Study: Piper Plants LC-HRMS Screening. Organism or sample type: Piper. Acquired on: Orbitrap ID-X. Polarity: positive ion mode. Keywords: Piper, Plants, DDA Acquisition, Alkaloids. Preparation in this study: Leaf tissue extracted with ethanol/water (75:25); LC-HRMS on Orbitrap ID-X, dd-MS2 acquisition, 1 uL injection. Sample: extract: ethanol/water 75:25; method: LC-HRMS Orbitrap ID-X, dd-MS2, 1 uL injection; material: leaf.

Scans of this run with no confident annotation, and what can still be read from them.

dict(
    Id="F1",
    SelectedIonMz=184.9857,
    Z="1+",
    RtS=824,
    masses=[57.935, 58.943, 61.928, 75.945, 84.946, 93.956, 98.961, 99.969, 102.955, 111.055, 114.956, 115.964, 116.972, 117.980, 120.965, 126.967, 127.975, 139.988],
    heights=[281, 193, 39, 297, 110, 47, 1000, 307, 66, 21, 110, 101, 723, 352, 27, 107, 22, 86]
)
Likely inorganic or metal-containing ion.

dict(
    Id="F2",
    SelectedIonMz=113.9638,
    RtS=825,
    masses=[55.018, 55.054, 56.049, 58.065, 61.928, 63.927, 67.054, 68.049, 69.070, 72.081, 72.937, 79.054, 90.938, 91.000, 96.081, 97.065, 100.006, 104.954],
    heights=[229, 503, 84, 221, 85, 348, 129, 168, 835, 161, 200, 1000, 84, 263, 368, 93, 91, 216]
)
No formula scored well. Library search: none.

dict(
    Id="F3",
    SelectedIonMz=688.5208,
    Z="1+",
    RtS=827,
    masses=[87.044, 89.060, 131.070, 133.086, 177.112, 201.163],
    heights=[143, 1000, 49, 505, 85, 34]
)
C34H74NO12+; most likely C34H70O12 as [M+NH4]+. No structure assigned. Likely class: Organooxygen compounds.
Structure candidates for C34H70O12 [M+NH4]+, most likely first: CCCCCCCCCCCCOCCOCCOCCOCCOCCOCCOCCOCCOCCOCCOCCO (0.32); CCCCCCCCCCC(C)OCCOCCOCCOCCOCCOCCOCCOCCOCCOCCOCCO (in silico) (0.04); other (0.64)
Fragment ions: m/z 87.044 C4H7O2+; m/z 89.060 C4H9O2+; m/z 131.070 C6H11O3+; m/z 133.086 C6H13O3+; m/z 177.112 C8H17O4+

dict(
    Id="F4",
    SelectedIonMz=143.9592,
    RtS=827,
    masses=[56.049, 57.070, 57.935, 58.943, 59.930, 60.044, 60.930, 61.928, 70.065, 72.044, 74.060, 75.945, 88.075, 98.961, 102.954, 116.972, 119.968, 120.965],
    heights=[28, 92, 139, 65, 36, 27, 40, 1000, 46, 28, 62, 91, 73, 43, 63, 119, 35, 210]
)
Likely inorganic or metal-containing ion.

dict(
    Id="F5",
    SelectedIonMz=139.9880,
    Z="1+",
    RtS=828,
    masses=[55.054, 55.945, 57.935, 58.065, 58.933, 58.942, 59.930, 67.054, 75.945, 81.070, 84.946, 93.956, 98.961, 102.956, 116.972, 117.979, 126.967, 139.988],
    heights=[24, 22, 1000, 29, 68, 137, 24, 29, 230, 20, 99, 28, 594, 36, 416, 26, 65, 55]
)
Likely inorganic or metal-containing ion.

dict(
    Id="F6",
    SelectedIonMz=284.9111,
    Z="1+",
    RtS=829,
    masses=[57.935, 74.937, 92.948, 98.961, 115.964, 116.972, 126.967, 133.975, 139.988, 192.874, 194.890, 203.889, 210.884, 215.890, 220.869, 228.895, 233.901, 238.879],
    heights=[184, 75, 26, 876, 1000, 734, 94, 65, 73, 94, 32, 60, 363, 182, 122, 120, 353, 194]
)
Likely inorganic or metal-containing ion.

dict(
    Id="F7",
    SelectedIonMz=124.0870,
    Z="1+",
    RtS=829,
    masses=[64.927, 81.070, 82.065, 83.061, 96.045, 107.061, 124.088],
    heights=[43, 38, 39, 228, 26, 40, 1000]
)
Neutral losses: NH3 to 107.061. Candidate ion formulas, none certain: C6H10N3+, score 0.89. Under C6H10N3+: fragment formulas: 107.061 C6H7N2+, 83.061 C4H7N2+, 82.065 C5H8N+. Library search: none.

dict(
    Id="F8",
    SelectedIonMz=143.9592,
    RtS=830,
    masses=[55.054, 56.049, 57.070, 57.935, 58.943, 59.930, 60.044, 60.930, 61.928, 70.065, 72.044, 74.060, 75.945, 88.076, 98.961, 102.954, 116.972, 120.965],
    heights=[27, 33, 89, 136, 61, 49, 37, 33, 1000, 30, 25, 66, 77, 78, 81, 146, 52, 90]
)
Likely inorganic or metal-containing ion.

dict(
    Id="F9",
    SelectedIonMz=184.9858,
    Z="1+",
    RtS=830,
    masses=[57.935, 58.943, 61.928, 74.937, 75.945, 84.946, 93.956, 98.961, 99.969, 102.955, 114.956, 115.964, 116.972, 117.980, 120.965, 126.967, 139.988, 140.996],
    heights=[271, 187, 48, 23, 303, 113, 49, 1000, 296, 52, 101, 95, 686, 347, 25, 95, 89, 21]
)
Likely inorganic or metal-containing ion.

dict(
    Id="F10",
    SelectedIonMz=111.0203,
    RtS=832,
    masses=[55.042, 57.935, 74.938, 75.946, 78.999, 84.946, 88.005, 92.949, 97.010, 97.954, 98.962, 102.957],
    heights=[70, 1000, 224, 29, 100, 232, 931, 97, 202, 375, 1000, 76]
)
Likely inorganic or metal-containing ion.

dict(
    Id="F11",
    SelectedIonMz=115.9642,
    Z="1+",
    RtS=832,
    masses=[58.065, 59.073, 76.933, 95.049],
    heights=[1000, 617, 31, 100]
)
Likely nickel adduct ion: NiC2H4NO+. A better scan would help confirm this.

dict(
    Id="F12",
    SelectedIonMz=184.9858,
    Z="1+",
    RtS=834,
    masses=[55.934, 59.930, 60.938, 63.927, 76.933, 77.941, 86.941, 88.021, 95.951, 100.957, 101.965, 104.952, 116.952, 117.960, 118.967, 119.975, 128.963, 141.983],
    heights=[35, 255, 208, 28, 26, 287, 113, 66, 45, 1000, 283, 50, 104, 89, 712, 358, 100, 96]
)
Likely inorganic or metal-containing ion.

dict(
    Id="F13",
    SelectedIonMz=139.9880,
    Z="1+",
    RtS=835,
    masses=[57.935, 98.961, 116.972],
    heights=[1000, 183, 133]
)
Likely inorganic or metal-containing ion.

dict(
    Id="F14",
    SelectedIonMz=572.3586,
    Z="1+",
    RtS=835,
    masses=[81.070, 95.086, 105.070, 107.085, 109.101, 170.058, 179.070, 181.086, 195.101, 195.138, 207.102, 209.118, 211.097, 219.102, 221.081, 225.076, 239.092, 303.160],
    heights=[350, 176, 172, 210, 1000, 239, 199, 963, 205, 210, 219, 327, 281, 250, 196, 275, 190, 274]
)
Tentative composition C33H50NO7+.
Fragment ions: m/z 81.070 C6H9+; m/z 95.086 C7H11+; m/z 105.070 C8H9+; m/z 107.085 C8H11+; m/z 109.101 C8H13+; m/z 170.058 C8H10O4+•; m/z 179.070 C10H11O3+; m/z 181.086 C10H13O3+; m/z 195.101 C11H15O3+; m/z 195.138 C12H19O2+; m/z 207.102 C12H15O3+; m/z 209.118 C12H17O3+; m/z 211.097 C11H15O4+; m/z 219.102 C13H15O3+; m/z 221.081 C12H13O4+; m/z 225.076 C11H13O5+; m/z 239.092 C12H15O5+

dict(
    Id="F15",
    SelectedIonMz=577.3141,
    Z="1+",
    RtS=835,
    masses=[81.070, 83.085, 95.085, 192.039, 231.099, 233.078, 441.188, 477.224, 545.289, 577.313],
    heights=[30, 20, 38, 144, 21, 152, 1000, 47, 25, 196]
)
Tentative composition C33H46NaO7+. This ion alone may not settle the call.
Fragment ions: m/z 192.039 C8H9NaO4+•; m/z 233.078 C11H14NaO4+; m/z 441.188 C23H30NaO7+; m/z 477.224 C27H34NaO6+; m/z 577.313 C33H46NaO7+ (precursor)

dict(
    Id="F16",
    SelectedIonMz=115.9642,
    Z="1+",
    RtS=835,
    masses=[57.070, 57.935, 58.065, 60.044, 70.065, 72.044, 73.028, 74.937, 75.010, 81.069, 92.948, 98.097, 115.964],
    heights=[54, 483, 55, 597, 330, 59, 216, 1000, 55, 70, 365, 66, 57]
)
Likely nickel adduct ion: NiC2H4NO+.

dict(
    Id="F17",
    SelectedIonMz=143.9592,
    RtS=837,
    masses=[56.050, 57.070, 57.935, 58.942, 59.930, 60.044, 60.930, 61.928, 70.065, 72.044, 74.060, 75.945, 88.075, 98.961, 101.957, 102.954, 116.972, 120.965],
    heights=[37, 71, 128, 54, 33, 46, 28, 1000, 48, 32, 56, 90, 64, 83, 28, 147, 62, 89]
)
Likely inorganic or metal-containing ion.

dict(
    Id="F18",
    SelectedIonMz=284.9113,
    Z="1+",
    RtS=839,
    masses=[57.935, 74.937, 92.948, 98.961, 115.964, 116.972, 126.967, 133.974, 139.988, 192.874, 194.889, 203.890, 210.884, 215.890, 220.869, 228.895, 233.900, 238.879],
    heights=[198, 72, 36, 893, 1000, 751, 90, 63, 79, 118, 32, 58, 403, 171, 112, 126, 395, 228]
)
Likely inorganic or metal-containing ion.

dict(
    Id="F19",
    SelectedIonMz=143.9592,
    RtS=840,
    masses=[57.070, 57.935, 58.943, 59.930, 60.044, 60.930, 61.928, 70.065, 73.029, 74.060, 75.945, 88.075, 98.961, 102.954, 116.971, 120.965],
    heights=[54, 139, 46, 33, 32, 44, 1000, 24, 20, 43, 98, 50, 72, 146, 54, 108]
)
Likely inorganic or metal-containing ion.

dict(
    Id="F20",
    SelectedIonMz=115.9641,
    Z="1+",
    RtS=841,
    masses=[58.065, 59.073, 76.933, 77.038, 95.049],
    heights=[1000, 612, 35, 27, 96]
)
Likely nickel adduct ion: NiC2H4NO+. A better scan would help confirm this.

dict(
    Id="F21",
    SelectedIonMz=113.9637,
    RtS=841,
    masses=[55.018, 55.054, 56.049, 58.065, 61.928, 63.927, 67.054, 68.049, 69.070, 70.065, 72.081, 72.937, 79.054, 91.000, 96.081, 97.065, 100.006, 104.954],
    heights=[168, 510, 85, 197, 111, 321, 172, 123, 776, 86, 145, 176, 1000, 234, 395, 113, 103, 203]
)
No formula scored well. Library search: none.

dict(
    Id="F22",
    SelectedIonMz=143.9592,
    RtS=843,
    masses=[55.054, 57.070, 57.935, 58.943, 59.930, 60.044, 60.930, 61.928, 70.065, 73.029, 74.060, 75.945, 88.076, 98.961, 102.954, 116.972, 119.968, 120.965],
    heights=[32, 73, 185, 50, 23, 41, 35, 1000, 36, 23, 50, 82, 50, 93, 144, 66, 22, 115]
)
Likely inorganic or metal-containing ion.

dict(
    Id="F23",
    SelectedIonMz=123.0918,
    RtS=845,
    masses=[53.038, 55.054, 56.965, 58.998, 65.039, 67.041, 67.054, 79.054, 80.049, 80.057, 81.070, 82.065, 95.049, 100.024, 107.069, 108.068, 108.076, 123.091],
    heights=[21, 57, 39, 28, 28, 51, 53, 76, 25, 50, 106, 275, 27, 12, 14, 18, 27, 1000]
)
Candidate ion formulas, none certain: C7H11N2+, score 0.76. If right, neutral C7H10N2, [M+H]+. Under C7H11N2+: main product ions: 82.065 C5H8N+, 81.070 C6H9+, 80.049 C5H6N+, 79.054 C6H7+, 67.054 C5H7+, 65.039 C5H5+, 55.054 C4H7+, 53.038 C4H5+. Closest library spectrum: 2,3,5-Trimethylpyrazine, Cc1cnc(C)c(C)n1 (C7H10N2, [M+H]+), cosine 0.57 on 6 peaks; too weak to name it.

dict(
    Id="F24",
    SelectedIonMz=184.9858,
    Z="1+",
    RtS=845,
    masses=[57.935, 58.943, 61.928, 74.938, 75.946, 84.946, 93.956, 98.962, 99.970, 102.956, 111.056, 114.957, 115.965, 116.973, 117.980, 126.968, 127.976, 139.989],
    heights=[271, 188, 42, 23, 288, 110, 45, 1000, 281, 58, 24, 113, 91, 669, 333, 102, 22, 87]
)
Likely inorganic or metal-containing ion.

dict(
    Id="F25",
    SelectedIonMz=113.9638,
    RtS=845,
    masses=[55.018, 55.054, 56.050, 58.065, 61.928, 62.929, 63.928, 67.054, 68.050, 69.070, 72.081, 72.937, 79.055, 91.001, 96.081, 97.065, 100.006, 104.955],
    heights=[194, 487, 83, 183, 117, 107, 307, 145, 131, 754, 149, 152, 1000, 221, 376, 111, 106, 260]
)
No formula scored well. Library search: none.
